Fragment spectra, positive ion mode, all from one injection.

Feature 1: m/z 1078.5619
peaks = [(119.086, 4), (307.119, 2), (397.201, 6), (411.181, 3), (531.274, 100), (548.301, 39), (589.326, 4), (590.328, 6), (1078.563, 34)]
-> Best ion formula, uncertain: C66H80NO12+. This ion alone may not settle the call. Some main peaks are unassigned, so the spectrum may be mixed. Elutes at 131 s.

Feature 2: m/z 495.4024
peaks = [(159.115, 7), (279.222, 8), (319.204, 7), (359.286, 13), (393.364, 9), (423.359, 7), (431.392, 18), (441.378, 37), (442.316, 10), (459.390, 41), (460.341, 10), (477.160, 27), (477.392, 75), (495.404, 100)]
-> Best ion formula, uncertain: C30H55O5+. Elutes at 115 s.

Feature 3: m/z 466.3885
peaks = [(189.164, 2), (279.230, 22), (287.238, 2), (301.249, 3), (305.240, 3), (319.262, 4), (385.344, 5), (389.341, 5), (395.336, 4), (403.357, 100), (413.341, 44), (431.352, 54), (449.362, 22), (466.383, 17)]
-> Tentatively the lipid FA 28:4;O2 (C28H48O4, [M+NH4]+). Estimated probability 0.58. Elutes at 122 s.
Annotated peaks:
  279.230: C18H31O2+
  319.262: C21H35O2+
  385.344: C27H45O+ (CH7NO3 lost)
  389.341: C26H45O2+ (C2H7NO2 lost)
  403.357: C27H47O2+ (CH5NO2 lost)
  413.341: C28H45O2+ (2 H2O + NH3 lost)
  431.352: C28H47O3+ (H2O + NH3 lost)
  449.362: C28H49O4+ (NH3 lost)

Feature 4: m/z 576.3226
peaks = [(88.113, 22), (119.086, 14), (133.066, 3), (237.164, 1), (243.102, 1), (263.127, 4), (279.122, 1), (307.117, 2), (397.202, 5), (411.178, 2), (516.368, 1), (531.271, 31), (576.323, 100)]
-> Losses from the precursor: C2H7N to 531.271. By mass alone: 119.086 C9H11+, 88.113 C5H14N+. No formula scored well. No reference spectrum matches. Elutes at 128 s.

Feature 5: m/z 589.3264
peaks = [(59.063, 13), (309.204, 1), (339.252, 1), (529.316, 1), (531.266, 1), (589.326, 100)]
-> Best ion formula, uncertain: C35H45N2O6+. This ion alone may not settle the call. Elutes at 136 s.

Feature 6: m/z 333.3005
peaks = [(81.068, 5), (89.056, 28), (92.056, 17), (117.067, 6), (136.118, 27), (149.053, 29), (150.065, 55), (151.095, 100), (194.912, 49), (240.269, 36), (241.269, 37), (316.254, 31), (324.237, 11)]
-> The ion is C19H41O4+. This scan alone may not settle the call. Elutes at 137 s.

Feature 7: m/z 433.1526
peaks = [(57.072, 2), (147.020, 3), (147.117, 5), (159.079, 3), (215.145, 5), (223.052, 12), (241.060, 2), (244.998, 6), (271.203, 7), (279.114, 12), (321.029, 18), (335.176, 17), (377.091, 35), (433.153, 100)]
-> Losses from the precursor: C4H8 to 377.091, H3PO4 to 335.176. Formula candidates: C20H25N4O5S+ (score 0.18, explains 91%). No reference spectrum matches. Elutes at 127 s.

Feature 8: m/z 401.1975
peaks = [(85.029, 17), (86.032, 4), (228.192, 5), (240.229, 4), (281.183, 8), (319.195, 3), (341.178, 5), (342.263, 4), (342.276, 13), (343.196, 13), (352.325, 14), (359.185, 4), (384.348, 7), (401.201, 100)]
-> Losses from the precursor: C2H4O2 to 341.178. By mass alone: 85.029 C4H5O2+. No formula scored well. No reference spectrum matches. Elutes at 114 s.

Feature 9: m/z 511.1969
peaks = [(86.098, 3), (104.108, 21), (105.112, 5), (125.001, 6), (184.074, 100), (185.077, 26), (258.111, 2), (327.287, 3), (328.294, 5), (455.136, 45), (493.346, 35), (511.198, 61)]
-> Losses from the precursor: C4H8 to 455.136. By mass alone: 104.108 C5H14NO+. No formula scored well. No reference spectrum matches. Elutes at 129 s.

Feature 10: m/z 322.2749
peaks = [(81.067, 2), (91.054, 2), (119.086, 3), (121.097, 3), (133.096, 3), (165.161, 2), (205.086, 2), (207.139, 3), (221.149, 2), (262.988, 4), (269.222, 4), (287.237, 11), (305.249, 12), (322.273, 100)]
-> Best ion formula, uncertain: C20H36NO2+. Estimated probability 0.87. Elutes at 108 s.
Annotated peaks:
  91.054: C7H7+
  119.086: C9H11+
  207.139: C13H19O2+
  287.237: C20H31O+ (H2O + NH3 lost)
  305.249: C20H33O2+ (NH3 lost)
  322.273: C20H36NO2+ precursor

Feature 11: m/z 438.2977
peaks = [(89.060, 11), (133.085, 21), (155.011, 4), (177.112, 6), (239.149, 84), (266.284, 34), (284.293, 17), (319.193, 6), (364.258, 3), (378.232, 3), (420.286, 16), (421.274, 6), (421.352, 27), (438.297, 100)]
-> Best ion formula, uncertain: C21H45NO6P+. Elutes at 122 s.

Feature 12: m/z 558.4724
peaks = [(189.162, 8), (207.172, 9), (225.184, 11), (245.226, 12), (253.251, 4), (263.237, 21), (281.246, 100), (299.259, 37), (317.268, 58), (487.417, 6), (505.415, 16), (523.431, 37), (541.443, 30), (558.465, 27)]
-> Best ion formula, uncertain: C32H64NO6+. Estimated probability 0.89. Elutes at 109 s.
Annotated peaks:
  189.162: C14H21+
  225.184: C14H25O2+
  245.226: C18H29+
  263.237: C18H31O+
  281.246: C18H33O2+
  299.259: C18H35O3+
  317.268: C18H37O4+
  487.417: C32H55O3+ (H9NO3 lost)
  541.443: C32H61O6+ (NH3 lost)

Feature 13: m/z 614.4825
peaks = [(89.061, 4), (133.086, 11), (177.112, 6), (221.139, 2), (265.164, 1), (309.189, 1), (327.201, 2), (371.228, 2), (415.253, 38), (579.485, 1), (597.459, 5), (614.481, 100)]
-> Likely formula C31H64O10 ([M+NH4]+, ion C31H68NO10+). Estimated probability 0.85. Elutes at 116 s.
Ranked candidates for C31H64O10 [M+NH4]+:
  CCCCCCCCCCCCCOCCOCCOCCOCCOCCOCCOCCOCCOCCO: 0.05
  CCCCCCCC(CCCCC)OCCOCCOCCOCCOCCOCCOCCOCCOCCO: 0.05
  CCCCCCCCCCCC(C)OCCOCCOCCOCCOCCOCCOCCOCCOCCO (in silico): 0.03
  none of these: 0.87
Annotated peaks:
  89.061: C4H9O2+
  133.086: C6H13O3+
  177.112: C8H17O4+
  221.139: C10H21O5+
  327.201: C14H31O8+
  371.228: C16H35O9+
  415.253: C18H39O10+
  597.459: C31H65O10+ (NH3 lost)
  614.481: C31H68NO10+ precursor

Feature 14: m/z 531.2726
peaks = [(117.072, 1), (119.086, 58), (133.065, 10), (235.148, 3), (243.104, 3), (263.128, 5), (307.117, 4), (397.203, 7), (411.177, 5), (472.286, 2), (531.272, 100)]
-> Best ion formula, uncertain: C33H39O6+. This ion alone may not settle the call. Estimated probability 0.78. Elutes at 142 s.
Annotated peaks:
  119.086: C9H11+
  133.065: C9H9O+
  235.148: C18H19+
  263.128: C15H19O4+
  307.117: C16H19O6+
  397.203: C24H29O5+
  411.177: C24H27O6+
  531.272: C33H39O6+ precursor

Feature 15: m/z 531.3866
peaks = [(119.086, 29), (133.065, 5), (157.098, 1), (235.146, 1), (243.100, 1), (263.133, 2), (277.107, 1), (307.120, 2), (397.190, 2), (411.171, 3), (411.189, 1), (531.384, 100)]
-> Likely formula C27H56O8 ([M+Na]+, ion C27H56NaO8+). Likely class: Organooxygen compounds. This ion alone may not settle the call. Estimated probability 0.86. Elutes at 123 s.
Annotated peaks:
  119.086: C9H11+
  133.065: C9H9O+
  531.384: C27H56NaO8+ precursor

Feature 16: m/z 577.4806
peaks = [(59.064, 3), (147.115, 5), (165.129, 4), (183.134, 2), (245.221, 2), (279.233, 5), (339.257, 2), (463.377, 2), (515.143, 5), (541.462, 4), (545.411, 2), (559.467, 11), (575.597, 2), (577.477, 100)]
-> Losses from the precursor: 2 H2O to 541.462. By mass alone: 165.129 C11H17O+. Formula candidates: C34H66NaO5+ (score 0.16, explains 55%). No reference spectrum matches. Elutes at 116 s.

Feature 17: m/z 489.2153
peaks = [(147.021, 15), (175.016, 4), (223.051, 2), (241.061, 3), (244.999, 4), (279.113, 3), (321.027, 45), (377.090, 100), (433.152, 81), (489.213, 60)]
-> Best ion formula, uncertain: C23H39O7P2+. This ion alone may not settle the call. Estimated probability 0.77. Elutes at 127 s.
Annotated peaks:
  147.021: C5H8O3P+
  321.027: C11H15O7P2+
  377.090: C15H23O7P2+
  433.152: C19H31O7P2+ (C4H8 lost)
  489.213: C23H39O7P2+ precursor

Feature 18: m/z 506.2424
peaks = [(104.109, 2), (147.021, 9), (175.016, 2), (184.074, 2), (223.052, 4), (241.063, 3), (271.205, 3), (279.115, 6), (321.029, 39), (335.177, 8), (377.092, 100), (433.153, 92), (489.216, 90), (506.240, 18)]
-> Likely formula C23H38O7P2 ([M+NH4]+, ion C23H42NO7P2+). Estimated probability 0.81. Elutes at 135 s.
Ranked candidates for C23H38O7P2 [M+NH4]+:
  CC(C)(C)c1cc(C(C)(C)C)c(OP2OCC3(CO2)COP(=O)(O)OC3)c(C(C)(C)C)c1 (in silico): 0.18
  none of these: 0.82
Annotated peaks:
  147.021: C5H8O3P+
  279.115: C15H20O3P+
  321.029: C11H15O7P2+
  377.092: C15H23O7P2+
  433.153: C19H31O7P2+ (C4H11N lost)
  489.216: C23H39O7P2+ (NH3 lost)
  506.240: C23H42NO7P2+ precursor

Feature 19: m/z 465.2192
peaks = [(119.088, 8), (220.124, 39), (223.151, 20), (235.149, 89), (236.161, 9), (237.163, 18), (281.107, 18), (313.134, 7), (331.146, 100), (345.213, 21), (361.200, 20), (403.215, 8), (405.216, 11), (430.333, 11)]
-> Formula candidates: C27H33N2O3S+ (score 0.14, explains 90%). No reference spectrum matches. Elutes at 145 s.

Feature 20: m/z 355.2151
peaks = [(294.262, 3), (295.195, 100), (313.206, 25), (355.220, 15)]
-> Losses from the precursor: C2H2O to 313.206, C2H4O2 to 295.195. No formula scored well. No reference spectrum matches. Elutes at 134 s.

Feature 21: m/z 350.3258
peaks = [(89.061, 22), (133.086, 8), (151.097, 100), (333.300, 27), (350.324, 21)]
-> [M+NH4]+ of C19H40O4; a weak lead is 2-[2-(2-tridecoxyethoxy)ethoxy]ethanol, CCCCCCCCCCCCCOCCOCCOCCO or something close to it. Likely class: Organooxygen compounds. Estimated probability 0.51. Elutes at 137 s.
Ranked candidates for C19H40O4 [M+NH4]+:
  2-[2-(2-tridecoxyethoxy)ethoxy]ethanol, CCCCCCCCCCCCCOCCOCCOCCO: 0.51
  none of these: 0.49
Annotated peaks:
  151.097: C6H15O4+
  333.300: C19H41O4+ (NH3 lost)
  350.324: C19H44NO4+ precursor

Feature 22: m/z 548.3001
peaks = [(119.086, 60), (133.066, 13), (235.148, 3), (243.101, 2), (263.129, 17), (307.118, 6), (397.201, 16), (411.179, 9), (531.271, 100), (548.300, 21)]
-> Likely formula C33H38O6 ([M+NH4]+, ion C33H42NO6+). Estimated probability 0.90. Elutes at 135 s.
Annotated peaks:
  119.086: C9H11+
  133.066: C9H9O+
  263.129: C15H19O4+
  307.118: C16H19O6+
  397.201: C24H29O5+
  411.179: C24H27O6+
  531.271: C33H39O6+ (NH3 lost)
  548.300: C33H42NO6+ precursor

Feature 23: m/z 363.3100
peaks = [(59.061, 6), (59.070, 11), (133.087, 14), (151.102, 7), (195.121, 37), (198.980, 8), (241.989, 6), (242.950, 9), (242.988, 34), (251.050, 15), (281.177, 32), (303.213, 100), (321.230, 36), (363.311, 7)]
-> The ion is C20H43O5+. This scan alone may not settle the call. Elutes at 109 s.

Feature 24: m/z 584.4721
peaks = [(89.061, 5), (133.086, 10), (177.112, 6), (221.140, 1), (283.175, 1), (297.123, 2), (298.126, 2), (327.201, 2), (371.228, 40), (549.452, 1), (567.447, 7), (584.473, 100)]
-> Likely formula C30H62O9 ([M+NH4]+, ion C30H66NO9+). Estimated probability 0.81. Elutes at 143 s.
Ranked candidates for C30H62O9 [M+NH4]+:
  CCCCCCCCCCCCCCOCCOCCOCCOCCOCCOCCOCCOCCO: 0.43
  CCCCCCCCCCCCC(C)OCCOCCOCCOCCOCCOCCOCCOCCO (in silico): 0.05
  none of these: 0.52
Annotated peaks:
  89.061: C4H9O2+
  133.086: C6H13O3+
  177.112: C8H17O4+
  327.201: C14H31O8+
  371.228: C16H35O9+
  567.447: C30H63O9+ (NH3 lost)
  584.473: C30H66NO9+ precursor

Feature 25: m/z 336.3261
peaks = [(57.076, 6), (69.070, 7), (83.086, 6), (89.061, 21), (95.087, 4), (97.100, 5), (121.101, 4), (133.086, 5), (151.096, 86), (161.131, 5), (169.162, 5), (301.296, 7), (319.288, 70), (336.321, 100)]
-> By mass alone: 97.100 C7H13+, 95.087 C7H11+, 89.061 C4H9O2+, 83.086 C6H11+, 69.070 C5H9+. No formula scored well. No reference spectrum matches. Elutes at 122 s.

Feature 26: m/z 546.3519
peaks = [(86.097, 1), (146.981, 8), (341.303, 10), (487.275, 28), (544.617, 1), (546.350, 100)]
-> Probably LPC 18:0, C26H54NO7P, as [M+Na]+. Elutes at 138 s.

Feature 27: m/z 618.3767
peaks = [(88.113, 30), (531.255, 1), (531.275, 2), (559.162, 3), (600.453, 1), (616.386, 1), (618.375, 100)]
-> By mass alone: 88.113 C5H14N+. Formula candidates: C38H52NO6+ (score 0.14, explains 57%). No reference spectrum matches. Elutes at 126 s.

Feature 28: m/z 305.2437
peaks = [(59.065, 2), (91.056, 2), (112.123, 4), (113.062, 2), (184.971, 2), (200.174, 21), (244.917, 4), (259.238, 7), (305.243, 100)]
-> The ion is C18H34NaO2+. This ion alone may not settle the call. Elutes at 147 s.

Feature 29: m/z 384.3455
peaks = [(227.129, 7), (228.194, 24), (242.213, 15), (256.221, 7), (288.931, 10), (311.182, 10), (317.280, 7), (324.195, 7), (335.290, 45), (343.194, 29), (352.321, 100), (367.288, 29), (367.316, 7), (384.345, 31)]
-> Likely formula C23H45NO3 ([M+H]+, ion C23H46NO3+). Likely class: Fatty Acyls. Estimated probability 0.86. Elutes at 111 s.
Ranked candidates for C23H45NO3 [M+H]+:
  Serinolamide A, CCCCCCCCCCCCCC=CCCC(=O)N(C)C(CO)COC: 0.41
  methyl 4-(octadecylamino)-4-oxobutanoate, CCCCCCCCCCCCCCCCCCNC(=O)CCC(=O)OC: 0.04
  none of these: 0.55
Annotated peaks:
  228.194: C13H26NO2+
  242.213: C14H28NO2+
  352.321: C22H42NO2+ (CH4O lost)
  384.345: C23H46NO3+ precursor

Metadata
Species: Homo sapiens
Sample: clinical group: Coats disease
Data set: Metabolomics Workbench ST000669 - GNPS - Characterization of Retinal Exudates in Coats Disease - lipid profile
Keywords: Metabolomics Workbench, ST000669, MS analysis
